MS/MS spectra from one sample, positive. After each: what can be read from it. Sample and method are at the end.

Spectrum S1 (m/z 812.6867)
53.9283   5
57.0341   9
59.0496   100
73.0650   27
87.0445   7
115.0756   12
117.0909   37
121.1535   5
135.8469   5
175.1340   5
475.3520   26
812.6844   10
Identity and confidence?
Low-mass fragments fit 117.0909 C6H13O2+, 115.0756 C6H11O2+, 87.0445 C4H7O2+, 73.0650 C4H9O+, 59.0496 C3H7O+, 57.0341 C3H5O+. Observed at 573 s.

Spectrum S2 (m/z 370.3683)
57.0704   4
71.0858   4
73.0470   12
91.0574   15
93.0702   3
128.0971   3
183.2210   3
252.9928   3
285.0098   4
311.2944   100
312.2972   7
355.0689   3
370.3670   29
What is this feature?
The ion is C23H48NO2+. This scan alone may not settle the call. Confidence 0.93. Observed at 596 s.
Peaks: 370.3670 C23H48NO2+ precursor; 311.2944 C20H39O2+

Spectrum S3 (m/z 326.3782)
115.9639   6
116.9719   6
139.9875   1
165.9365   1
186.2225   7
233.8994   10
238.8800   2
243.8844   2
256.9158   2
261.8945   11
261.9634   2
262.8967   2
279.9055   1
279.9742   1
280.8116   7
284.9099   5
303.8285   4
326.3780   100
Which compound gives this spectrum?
Best ion formula, uncertain: C22H48N+. Observed at 691 s.

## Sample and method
Species: Mus musculus
Mass spectrometer: Q Exactive
Material: serum
Strain: C57BL/6N
Method: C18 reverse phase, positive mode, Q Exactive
Extract: methanol-water (4:1)
Treatment: control (no sleep deprivation)
Health: healthy
Title: ONR Primary - plasma
